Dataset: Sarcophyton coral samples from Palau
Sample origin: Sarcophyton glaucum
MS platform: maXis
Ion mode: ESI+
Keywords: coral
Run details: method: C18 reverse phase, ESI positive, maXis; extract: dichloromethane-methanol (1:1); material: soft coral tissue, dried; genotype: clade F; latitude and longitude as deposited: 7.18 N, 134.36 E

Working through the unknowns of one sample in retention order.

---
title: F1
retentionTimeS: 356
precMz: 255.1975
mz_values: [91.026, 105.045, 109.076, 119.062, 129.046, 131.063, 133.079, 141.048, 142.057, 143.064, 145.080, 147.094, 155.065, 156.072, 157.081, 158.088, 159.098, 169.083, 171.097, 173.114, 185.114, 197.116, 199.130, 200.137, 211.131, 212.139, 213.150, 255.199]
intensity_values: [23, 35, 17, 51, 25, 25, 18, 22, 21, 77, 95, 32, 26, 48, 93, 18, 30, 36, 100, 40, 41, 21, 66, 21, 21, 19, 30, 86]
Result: Neutral losses: C3H6 to 213.150. Formula: undetermined. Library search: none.

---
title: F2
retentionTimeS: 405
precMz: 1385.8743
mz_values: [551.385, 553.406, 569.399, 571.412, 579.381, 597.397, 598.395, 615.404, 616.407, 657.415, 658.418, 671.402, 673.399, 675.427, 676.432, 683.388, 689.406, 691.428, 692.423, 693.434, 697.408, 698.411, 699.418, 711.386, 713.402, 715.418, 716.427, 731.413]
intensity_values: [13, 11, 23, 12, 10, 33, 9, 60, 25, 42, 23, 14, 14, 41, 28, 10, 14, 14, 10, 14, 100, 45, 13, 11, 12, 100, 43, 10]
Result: Ion formula probably C84H121O16+. Another ion of the same compound would help confirm this. Much of the strong signal is not assigned to this ion.

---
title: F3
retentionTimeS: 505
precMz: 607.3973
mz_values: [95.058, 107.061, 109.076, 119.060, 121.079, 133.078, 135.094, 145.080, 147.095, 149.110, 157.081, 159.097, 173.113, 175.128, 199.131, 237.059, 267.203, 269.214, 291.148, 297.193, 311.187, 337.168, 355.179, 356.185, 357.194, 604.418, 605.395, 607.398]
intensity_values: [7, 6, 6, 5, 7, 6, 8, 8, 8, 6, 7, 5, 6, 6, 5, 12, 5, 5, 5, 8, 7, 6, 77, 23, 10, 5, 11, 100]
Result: Fragments with one fitting formula: 119.060 C7H7N2+, 109.076 C6H9N2+, 107.061 C6H7N2+. Formula: undetermined. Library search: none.

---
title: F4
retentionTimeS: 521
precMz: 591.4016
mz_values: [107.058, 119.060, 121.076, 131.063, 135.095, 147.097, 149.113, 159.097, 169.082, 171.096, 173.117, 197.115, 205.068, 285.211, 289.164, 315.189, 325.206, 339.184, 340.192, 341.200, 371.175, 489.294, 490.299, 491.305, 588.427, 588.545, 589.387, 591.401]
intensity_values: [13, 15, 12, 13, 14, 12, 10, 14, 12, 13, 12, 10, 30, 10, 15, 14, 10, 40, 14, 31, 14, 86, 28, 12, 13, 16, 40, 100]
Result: Fragments with one fitting formula: 173.117 C9H17O3+, 121.076 C7H9N2+, 119.060 C7H7N2+. Formula: undetermined. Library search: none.

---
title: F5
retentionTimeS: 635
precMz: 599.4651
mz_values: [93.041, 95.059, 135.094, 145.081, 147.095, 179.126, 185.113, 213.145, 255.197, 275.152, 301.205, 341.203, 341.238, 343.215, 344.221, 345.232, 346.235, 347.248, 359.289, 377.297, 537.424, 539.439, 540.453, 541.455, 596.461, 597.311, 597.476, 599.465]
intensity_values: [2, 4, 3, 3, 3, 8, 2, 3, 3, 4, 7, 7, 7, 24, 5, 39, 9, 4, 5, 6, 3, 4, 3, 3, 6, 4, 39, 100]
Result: Formula: undetermined. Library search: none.

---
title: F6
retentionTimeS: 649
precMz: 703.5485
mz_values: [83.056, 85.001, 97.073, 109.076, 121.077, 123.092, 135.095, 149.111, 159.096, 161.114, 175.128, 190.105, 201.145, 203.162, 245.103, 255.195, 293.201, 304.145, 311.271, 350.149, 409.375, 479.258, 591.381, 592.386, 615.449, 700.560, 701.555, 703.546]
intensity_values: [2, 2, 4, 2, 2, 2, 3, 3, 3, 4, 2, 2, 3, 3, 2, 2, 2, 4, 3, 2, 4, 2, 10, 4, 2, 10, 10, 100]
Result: Fragments with one fitting formula: 123.092 C7H11N2+, 109.076 C6H9N2+. Formula: undetermined. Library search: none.

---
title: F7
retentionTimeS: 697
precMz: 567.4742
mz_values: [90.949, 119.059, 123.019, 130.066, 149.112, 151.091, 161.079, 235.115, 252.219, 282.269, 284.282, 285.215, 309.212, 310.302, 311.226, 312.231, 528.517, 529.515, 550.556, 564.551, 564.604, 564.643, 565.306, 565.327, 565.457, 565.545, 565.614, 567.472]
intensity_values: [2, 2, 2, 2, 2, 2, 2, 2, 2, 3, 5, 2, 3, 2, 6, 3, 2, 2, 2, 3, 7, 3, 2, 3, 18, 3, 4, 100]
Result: Fragments with one fitting formula: 130.066 C9H8N+, 123.019 C5H3N2O2+. Formula: undetermined. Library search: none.
